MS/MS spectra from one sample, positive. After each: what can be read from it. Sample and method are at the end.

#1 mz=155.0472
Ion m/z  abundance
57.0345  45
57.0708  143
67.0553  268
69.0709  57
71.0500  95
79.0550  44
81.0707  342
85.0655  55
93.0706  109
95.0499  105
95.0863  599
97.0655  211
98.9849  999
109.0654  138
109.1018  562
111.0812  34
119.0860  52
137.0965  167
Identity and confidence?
Losses from the precursor: C4H8 to 98.9849, H3PO4 to 57.0708. Low-mass fragments fit 71.0500 C4H7O+, 67.0553 C5H7+, 57.0708 C4H9+. RT 1037 s.

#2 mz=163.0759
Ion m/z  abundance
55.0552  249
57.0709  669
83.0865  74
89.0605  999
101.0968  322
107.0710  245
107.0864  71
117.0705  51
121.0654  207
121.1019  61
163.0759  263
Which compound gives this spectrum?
The ion is C10H11O2+. RT 1043 s.

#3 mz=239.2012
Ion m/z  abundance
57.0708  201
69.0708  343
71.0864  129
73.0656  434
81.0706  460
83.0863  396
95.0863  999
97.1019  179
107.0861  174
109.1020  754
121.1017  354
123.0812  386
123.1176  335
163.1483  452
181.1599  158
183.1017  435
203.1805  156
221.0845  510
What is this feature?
C15H27O2+; most likely C15H26O2 as [M+H]+. No structure assigned. RT 1032 s.
Assigned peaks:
  203.1805: C15H23+ (loss of 2 H2O)
  181.1599: C12H21O+ (loss of C3H6O)
  163.1483: C12H19+ (loss of C3H8O2)
  123.1176: C9H15+
  123.0812: C8H11O+
  121.1017: C9H13+
  109.1020: C8H13+
  107.0861: C8H11+
  97.1019: C7H13+
  95.0863: C7H11+
  83.0863: C6H11+
  81.0706: C6H9+
  73.0656: C4H9O+
  71.0864: C5H11+
  69.0708: C5H9+
  57.0708: C4H9+

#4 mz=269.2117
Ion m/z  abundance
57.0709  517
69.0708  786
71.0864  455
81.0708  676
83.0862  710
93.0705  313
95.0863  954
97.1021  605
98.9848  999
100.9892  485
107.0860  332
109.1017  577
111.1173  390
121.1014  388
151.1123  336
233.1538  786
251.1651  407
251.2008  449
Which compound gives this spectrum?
The ion is C16H29O3+. RT 1033 s.
Assigned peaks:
  251.2008: C16H27O2+ (loss of H2O)
  151.1123: C10H15O+
  121.1014: C9H13+
  111.1173: C8H15+
  109.1017: C8H13+
  107.0860: C8H11+
  97.1021: C7H13+
  95.0863: C7H11+
  93.0705: C7H9+
  83.0862: C6H11+
  81.0708: C6H9+
  71.0864: C5H11+
  69.0708: C5H9+
  57.0709: C4H9+

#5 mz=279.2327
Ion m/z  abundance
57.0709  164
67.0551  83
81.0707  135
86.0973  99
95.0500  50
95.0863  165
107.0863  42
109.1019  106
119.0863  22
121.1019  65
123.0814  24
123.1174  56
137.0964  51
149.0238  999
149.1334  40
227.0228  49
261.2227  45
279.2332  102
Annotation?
The ion is C18H31O2+. This scan alone may not settle the call. Some main peaks are unassigned, so the spectrum may be mixed. RT 1041 s.

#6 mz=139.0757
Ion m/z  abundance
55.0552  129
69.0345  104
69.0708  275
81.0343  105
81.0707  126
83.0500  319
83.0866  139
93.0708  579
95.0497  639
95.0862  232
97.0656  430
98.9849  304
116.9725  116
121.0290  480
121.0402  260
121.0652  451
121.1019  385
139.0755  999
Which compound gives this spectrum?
C8H11O2+; most likely C8H10O2 as [M+H]+. No structure assigned. RT 1046 s.
Assigned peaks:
  139.0755: precursor
  121.0652: C8H9O+ (loss of H2O)
  97.0656: C6H9O+ (loss of C2H2O)
  95.0862: C7H11+ (loss of CO2)
  95.0497: C6H7O+ (loss of C2H4O)
  93.0708: C7H9+ (loss of CH2O2)
  83.0866: C6H11+ (loss of C2O2)
  83.0500: C5H7O+ (loss of C3H4O)
  81.0707: C6H9+ (loss of C2H2O2)
  81.0343: C5H5O+ (loss of C3H6O)
  69.0708: C5H9+ (loss of C3H2O2)
  69.0345: C4H5O+ (loss of C4H6O)
  55.0552: C4H7+ (loss of C4H4O2)
Ranked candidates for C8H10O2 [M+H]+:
  Anisyl alcohol, COc1ccc(CO)cc1 (0.05)
  4-[(1S)-1-hydroxyethyl]phenol, CC(O)c1ccc(O)cc1 (0.04)
  4-Hydroxyphenylethanol, OCCc1ccc(O)cc1 (0.04)
  something else (0.87)

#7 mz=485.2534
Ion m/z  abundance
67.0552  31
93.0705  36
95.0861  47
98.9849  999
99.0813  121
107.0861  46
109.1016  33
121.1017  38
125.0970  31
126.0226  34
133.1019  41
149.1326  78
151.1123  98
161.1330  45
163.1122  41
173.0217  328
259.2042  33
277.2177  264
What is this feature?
Low-mass fragments fit 149.1326 C11H17+, 99.0813 C6H11O+. RT 1044 s.

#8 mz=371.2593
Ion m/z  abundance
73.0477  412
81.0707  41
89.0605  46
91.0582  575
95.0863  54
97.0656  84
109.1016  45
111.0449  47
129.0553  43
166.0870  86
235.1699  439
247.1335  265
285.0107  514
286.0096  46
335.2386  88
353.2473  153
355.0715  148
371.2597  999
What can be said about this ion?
Reads as siloxane background ion. RT 1039 s.

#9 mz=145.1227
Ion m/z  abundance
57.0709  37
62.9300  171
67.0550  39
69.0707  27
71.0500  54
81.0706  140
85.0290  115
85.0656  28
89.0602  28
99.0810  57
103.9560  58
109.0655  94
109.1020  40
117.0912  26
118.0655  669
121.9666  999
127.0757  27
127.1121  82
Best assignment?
C8H17O2+; most likely C8H16O2 as [M+H]+. No structure assigned. Some main peaks are unassigned, so the spectrum may be mixed. RT 1032 s.

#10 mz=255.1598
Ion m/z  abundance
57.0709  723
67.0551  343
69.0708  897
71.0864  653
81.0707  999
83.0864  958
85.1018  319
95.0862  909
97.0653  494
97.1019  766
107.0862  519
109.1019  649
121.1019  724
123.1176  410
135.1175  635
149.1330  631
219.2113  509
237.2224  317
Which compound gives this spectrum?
C14H23O4+; most likely C14H22O4 as [M+H]+. No structure assigned. RT 1046 s.
Assigned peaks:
  149.1330: C11H17+
  135.1175: C10H15+
  123.1176: C9H15+
  121.1019: C9H13+
  109.1019: C8H13+
  107.0862: C8H11+
  97.1019: C7H13+
  97.0653: C6H9O+
  95.0862: C7H11+
  85.1018: C6H13+
  83.0864: C6H11+
  81.0707: C6H9+
  71.0864: C5H11+
  69.0708: C5H9+
  67.0551: C5H7+
  57.0709: C4H9+

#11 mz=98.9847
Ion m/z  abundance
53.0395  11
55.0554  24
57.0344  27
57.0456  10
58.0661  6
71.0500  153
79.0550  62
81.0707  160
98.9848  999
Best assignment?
Not annotated. RT 1034 s.

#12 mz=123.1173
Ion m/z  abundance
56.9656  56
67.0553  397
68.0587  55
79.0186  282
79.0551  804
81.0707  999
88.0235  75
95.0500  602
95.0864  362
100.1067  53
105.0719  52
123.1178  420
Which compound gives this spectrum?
Ion formula probably C9H15+. This scan alone may not settle the call. RT 1044 s.
Assigned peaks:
  123.1178: precursor
  95.0864: C7H11+ (loss of C2H4)
  81.0707: C6H9+ (loss of C3H6)
  79.0551: C6H7+ (loss of C3H8)
  67.0553: C5H7+ (loss of C4H8)

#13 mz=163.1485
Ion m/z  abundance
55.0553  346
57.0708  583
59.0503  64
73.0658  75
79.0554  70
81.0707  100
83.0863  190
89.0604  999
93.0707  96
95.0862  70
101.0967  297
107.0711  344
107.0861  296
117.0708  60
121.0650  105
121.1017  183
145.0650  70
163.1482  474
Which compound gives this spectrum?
The ion is C12H19+. This ion alone may not settle the call. RT 1032 s.

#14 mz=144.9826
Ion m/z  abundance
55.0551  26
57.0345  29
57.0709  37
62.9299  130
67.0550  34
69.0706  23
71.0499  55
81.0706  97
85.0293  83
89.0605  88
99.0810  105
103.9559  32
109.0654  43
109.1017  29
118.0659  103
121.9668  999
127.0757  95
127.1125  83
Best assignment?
Not annotated. RT 1034 s.

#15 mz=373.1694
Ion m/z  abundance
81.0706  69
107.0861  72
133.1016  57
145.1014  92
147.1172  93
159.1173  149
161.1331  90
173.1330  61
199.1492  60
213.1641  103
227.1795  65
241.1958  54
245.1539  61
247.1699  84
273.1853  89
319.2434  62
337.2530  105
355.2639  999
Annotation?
Low-mass fragments fit 173.1330 C13H17+, 161.1331 C12H17+, 159.1173 C12H15+, 147.1172 C11H15+, 145.1014 C11H13+, 133.1016 C10H13+, 107.0861 C8H11+, 81.0706 C6H9+. RT 1048 s.

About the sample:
Organism or sample type: Mus musculus
MS platform: Q-Exactive
Study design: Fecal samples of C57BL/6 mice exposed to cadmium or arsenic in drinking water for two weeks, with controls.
Time: 2 weeks exposure
Medium: drinking water
Method: nanoLC Q-Exactive positive DDA
Material: feces
Strain: C57BL/6
Project: Fecal samples of mice exposed to heavy metals
